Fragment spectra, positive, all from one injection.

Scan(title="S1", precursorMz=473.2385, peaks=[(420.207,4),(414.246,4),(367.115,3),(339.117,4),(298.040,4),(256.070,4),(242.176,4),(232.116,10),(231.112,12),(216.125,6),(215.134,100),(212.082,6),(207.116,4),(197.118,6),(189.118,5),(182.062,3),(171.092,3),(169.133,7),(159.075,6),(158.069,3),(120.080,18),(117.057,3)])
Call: Ion formula C24H33N4O6+; adduct and structure open. A better scan would help confirm this. Much of the strong signal is not assigned to this ion. tR 214 s.

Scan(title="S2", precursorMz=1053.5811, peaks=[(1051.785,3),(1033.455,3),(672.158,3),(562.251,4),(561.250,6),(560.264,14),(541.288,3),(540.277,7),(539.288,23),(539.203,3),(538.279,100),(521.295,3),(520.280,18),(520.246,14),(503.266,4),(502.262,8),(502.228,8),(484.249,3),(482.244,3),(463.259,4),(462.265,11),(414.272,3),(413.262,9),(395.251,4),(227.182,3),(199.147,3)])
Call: Ion formula C52H90N2NaO14S2+; adduct and structure open. A better scan would help confirm this. Much of the strong signal is not assigned to this ion. tR 262 s.

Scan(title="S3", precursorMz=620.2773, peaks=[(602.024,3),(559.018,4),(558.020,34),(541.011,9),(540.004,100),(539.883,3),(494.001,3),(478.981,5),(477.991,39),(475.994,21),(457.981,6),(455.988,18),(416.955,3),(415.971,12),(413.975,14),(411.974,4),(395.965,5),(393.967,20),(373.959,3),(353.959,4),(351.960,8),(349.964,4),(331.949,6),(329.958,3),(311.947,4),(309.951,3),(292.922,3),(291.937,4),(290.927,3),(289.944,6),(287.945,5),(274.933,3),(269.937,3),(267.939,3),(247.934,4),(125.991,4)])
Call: Tentative composition C30H42N3O11+. Another ion of the same compound would help confirm this. Much of the strong signal is not assigned to this ion. tR 218 s.

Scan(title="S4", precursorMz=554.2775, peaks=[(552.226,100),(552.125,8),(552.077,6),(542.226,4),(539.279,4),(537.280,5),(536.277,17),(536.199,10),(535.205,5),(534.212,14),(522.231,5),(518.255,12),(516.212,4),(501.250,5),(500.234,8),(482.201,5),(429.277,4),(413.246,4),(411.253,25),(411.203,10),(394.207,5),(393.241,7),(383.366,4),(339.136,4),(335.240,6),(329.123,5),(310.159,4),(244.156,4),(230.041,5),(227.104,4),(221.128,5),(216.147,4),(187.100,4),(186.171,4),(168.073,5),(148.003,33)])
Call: Ion formula C26H45NNaO8S+; adduct and structure open. A better scan would help confirm this. tR 240 s.

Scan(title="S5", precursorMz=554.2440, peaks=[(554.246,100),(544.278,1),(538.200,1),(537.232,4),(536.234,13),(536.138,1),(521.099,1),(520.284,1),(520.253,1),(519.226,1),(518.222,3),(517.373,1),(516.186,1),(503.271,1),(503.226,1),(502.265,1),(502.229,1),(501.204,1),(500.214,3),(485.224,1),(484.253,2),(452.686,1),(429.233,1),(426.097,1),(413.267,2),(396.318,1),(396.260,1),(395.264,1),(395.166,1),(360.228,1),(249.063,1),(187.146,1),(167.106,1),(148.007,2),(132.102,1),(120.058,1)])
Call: Tentative composition C29H36N3O8+. A better scan would help confirm this. Confidence 0.75. tR 260 s.
Peak assignments: 132.102 C6H14NO2+ | 167.106 C10H15O2+ | 501.204 C29H29N2O6+ (loss of 2 H2O + NH3) | 536.234 C29H34N3O7+ (loss of H2O) | 554.246 C29H36N3O8+ precursor

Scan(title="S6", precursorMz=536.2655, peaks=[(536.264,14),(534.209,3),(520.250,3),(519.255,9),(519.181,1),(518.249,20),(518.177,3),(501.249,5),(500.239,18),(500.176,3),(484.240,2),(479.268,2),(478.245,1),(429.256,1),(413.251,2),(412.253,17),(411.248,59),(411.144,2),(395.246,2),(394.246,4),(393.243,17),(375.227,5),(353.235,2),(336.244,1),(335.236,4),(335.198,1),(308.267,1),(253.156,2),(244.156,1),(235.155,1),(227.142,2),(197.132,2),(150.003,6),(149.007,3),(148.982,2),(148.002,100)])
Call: Tentatively CC(CCC(=O)NCCS(=O)(=O)O)C1CCC2C3C(O)CC4CC(O)CCC4(C)C3CC(=O)C12C or a related isomer (C26H43NO7S, [M+Na]+). Likely class: Steroids and steroid derivatives. Confidence 0.61. tR 242 s.
Peak assignments: 150.003 C3H4NO6+ | 411.248 C24H36NaO4+ (loss of C2H7NO3S) | 518.249 C26H41NNaO6S+ (loss of H2O) | 536.264 C26H43NNaO7S+ precursor

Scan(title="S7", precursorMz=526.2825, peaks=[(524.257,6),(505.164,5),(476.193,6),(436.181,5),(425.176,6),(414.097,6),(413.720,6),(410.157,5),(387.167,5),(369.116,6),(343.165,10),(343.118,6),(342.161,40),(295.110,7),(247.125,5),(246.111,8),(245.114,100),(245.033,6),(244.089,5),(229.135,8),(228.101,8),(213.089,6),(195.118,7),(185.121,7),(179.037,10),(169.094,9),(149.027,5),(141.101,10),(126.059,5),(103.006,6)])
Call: Tentative composition C24H40N5O8+. A better scan would help confirm this. Confidence 0.72. tR 145 s.
Peak assignments: 141.101 C7H13N2O+ | 195.118 C15H15+ | 228.101 C14H14NO2+ | 229.135 C14H17N2O+ | 245.114 C10H17N2O5+ | 246.111 C14H16NO3+ | 247.125 C17H15N2+ | 295.110 C10H19N2O8+ | 342.161 C10H24N5O8+ (loss of C14H16) | 410.157 C18H24N3O8+ (loss of C6H16N2)
Possible structures for C24H39N5O8 [M+H]+ (probability): CCC(C)C(N)C(=O)NC(C)C(=O)N1CCCC1C(=O)N1CCCC1C(=O)NC(CCC(=O)O)C(=O)O 0.13 | CCC(C)C(NC(=O)C(C)N)C(=O)N1CCCC1C(=O)N1CCCC1C(=O)NC(CCC(=O)O)C(=O)O (in silico) 0.03 | none of these 0.84

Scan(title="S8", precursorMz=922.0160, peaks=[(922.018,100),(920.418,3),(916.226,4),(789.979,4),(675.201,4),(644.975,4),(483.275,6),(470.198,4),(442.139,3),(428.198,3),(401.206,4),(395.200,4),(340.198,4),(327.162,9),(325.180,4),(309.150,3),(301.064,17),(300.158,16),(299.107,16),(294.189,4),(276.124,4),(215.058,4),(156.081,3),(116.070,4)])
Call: Precursor loses C5H8O4 to 789.979. Low-mass fragments fit 156.081 C11H10N+, 116.070 C5H10NO2+. Formula: undetermined. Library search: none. tR 168 s.

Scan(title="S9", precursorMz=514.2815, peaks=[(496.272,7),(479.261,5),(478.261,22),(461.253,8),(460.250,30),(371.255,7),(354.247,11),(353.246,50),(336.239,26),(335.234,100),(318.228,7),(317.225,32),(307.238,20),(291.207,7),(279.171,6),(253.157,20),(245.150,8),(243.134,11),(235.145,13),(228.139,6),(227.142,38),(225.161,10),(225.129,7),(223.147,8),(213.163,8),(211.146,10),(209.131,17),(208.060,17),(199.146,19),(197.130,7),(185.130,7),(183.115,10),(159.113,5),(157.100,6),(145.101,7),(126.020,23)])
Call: Tentatively 7-oxo-taurodeoxycholate, CC(CCC(=O)NCCS(=O)(=O)O)C1CCC2C3C(=O)CC4CC(O)CCC4(C)C3CC(O)C12C (C26H43NO7S, [M+H]+). Likely class: Steroids and steroid derivatives. Confidence 0.70. tR 241 s.
Peak assignments: 126.020 C5H4NO3+ | 145.101 C11H13+ | 157.100 C12H13+ | 183.115 C14H15+ | 197.130 C15H17+ | 208.060 C10H10NO4+ | 209.131 C16H17+ | 213.163 C16H21+ | 223.147 C17H19+ | 225.129 C13H21OS+ | 225.161 C17H21+ | 227.142 C16H19O+ | 228.139 C15H18NO+ | 253.157 C18H21O+ | 317.225 C24H29+ (loss of C2H15NO7S) | 335.234 C24H31O+ (loss of C2H13NO6S) | 353.246 C24H33O2+ (loss of C2H11NO5S) | 371.255 C24H35O3+ (loss of C2H9NO4S) | 460.250 C26H38NO4S+ (loss of 3 H2O) | 478.261 C26H40NO5S+ (loss of 2 H2O) | 496.272 C26H42NO6S+ (loss of H2O)
Possible structures for C26H43NO7S [M+H]+ (probability): 7-oxo-taurodeoxycholate, CC(CCC(=O)NCCS(=O)(=O)O)C1CCC2C3C(=O)CC4CC(O)CCC4(C)C3CC(O)C12C 0.70 | none of these 0.30

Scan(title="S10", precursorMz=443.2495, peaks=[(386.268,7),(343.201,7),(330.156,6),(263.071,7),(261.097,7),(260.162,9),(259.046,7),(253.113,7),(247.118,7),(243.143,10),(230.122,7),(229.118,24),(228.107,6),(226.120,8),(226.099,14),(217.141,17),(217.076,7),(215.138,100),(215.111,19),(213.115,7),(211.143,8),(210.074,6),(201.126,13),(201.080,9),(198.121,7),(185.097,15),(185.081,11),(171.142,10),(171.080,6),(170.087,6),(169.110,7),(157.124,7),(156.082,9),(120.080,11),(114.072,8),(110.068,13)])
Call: Ion C20H35N4O7+, likely [M+H]+ of C20H34N4O7; structure open. A better scan would help confirm this. Confidence 0.92. tR 149 s.
Peak assignments: 120.080 C8H10N+ | 156.082 C11H10N+ | 171.080 C12H11O+ | 185.097 C13H13O+ | 201.126 C14H17O+ | 211.143 C11H19N2O2+ | 215.138 C10H19N2O3+ | 228.107 C7H18NO7+ | 229.118 C10H17N2O4+ | 243.143 C10H19N4O3+ | 247.118 C11H19O6+ (loss of C9H16N4O) | 253.113 C7H17N4O6+ (loss of C13H18O) | 261.097 C11H17O7+ (loss of C9H18N4) | 330.156 C15H24NO7+ (loss of C5H11N3)
Possible structures for C20H34N4O7 [M+H]+ (probability): CC(C)C(NC(=O)C1CCCN1C(=O)C(NC(=O)C(N)CCC(=O)O)C(C)C)C(=O)O (in silico) 0.18 | none of these 0.82

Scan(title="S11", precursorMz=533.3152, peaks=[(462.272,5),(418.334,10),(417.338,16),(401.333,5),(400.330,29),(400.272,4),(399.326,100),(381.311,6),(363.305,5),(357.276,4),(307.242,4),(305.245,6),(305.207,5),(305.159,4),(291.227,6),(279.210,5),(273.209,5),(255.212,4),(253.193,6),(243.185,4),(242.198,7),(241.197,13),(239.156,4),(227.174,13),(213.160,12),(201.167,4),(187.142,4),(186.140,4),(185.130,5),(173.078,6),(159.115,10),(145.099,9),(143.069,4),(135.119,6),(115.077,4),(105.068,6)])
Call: Tentatively CC(CCCC(CO)CO)C1CCC2C3C(O)CC4CC(OS(=O)(=O)O)CCC4(C)C3CC(O)C12C or a related isomer (C27H48O8S, [M+H]+). Likely class: Steroids and steroid derivatives. Confidence 0.52. tR 290 s.
Peak assignments: 105.068 C8H9+ | 159.115 C12H15+ | 201.167 C12H25S+ | 253.193 C19H25+ | 279.210 C21H27+ | 305.159 C14H25O7+ | 305.245 C20H33O2+ | 363.305 C24H43S+ (loss of C3H6O8) | 399.326 C24H47O2S+ (loss of C3H2O6) | 417.338 C24H49O3S+ (loss of C3O5)
Possible structures for C27H48O8S [M+H]+ (probability): 5b-Cyprinol sulfate, CC(CCCC(CO)COS(=O)(=O)O)C1CCC2C3C(O)CC4CC(O)CCC4(C)C3CC(O)C12C 0.25 | CC(CCCC(CO)CO)C1CCC2C3C(O)CC4CC(OS(=O)(=O)O)CCC4(C)C3CC(O)C12C 0.09 | CC(CO)C(CCC(C)C1CCC2C3C(O)CC4CC(O)CCC4(C)C3CC(O)C12C)OS(=O)(=O)O (in silico) 0.03 | none of these 0.63

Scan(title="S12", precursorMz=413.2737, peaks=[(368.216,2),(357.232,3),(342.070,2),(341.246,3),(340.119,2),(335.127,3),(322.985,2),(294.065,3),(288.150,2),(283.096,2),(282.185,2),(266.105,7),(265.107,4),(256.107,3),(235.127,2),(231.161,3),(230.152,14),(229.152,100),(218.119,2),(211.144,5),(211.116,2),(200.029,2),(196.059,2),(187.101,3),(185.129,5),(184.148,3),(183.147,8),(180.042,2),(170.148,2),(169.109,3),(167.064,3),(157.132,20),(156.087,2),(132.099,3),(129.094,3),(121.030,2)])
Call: Ion C20H37N4O5+, likely [M+H]+ of C20H36N4O5; structure open. tR 191 s.

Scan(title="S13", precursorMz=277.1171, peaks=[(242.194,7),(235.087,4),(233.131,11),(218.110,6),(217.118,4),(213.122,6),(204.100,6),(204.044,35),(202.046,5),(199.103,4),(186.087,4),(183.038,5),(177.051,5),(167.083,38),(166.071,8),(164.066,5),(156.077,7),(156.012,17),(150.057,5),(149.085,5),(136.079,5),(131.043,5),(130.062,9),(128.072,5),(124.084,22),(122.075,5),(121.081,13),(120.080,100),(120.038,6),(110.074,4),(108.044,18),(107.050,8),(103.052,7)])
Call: Tentative composition C14H17N2O4+. Confidence 0.54. tR 166 s.
Peak assignments: 107.050 C7H7O+ (loss of C7H10N2O3) | 108.044 C6H6NO+ (loss of C8H11NO3) | 120.080 C8H10N+ (loss of C6H7NO4) | 167.083 C8H11N2O2+ (loss of C6H6O2) | 183.038 C7H7N2O4+ (loss of C7H10) | 204.100 C12H14NO2+ (loss of C2H3NO2)

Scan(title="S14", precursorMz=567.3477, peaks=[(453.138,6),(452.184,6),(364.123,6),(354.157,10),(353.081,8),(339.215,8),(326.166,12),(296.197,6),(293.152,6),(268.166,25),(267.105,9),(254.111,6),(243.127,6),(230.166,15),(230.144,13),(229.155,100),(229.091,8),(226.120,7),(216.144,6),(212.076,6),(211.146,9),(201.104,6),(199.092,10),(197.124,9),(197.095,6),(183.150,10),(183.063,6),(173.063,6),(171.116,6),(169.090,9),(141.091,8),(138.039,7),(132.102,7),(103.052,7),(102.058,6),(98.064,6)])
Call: Ion C27H47N6O7+, likely [M+H]+ of C27H46N6O7; structure open. Likely class: Polypeptides. A better scan would help confirm this. Confidence 0.92. tR 199 s.
Peak assignments: 132.102 C6H14NO2+ | 141.091 C8H13O2+ | 171.116 C13H15+ | 183.150 C10H19N2O+ | 197.095 C14H13O+ | 197.124 C5H17N4O4+ | 211.146 C16H19+ | 216.144 C8H18N5O2+ | 229.091 C8H13N4O4+ | 229.155 C11H21N2O3+ | 230.166 C14H20N3+ | 267.105 C6H15N6O6+ | 268.166 C13H22N3O3+ | 296.197 C15H26N3O3+ | 326.166 C10H24N5O7+ | 354.157 C17H24NO7+

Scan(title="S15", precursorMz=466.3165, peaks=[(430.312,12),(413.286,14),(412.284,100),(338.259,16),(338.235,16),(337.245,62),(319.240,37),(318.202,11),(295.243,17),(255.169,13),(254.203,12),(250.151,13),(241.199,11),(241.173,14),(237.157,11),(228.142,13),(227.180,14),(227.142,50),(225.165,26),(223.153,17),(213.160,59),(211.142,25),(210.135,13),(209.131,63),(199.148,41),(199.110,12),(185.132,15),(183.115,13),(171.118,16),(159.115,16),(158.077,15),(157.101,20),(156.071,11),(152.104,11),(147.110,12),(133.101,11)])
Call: Ion formula C26H44NO6+; adduct and structure open. Likely class: Steroids and steroid derivatives. A better scan would help confirm this. Confidence 0.98. tR 272 s.
Peak assignments: 133.101 C10H13+ | 157.101 C12H13+ | 159.115 C12H15+ | 171.118 C13H15+ | 183.115 C14H15+ | 185.132 C14H17+ | 199.110 C14H15O+ | 199.148 C15H19+ | 209.131 C16H17+ | 223.153 C10H23O5+ | 225.165 C17H21+ | 227.142 C16H19O+ | 227.180 C17H23+ | 319.240 C24H31+ (loss of C2H13NO6) | 338.235 C19H32NO4+ (loss of C7H12O2) | 412.284 C26H38NO3+ (loss of 3 H2O)

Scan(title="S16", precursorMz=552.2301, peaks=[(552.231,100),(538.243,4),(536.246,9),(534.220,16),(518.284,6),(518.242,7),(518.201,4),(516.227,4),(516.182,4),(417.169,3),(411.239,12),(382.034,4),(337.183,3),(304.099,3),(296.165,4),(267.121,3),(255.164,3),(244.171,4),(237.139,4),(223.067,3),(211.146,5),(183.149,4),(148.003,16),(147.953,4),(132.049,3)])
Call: Precursor loses H2O to 534.220, H2S to 518.242. Formula: undetermined. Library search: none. tR 242 s.

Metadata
Source given for the study: animalia
Mass spectrometer: maXis
Preparation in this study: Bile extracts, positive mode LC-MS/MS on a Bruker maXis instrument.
Material: bile
Method: positive mode LC-MS/MS, maXis
Study: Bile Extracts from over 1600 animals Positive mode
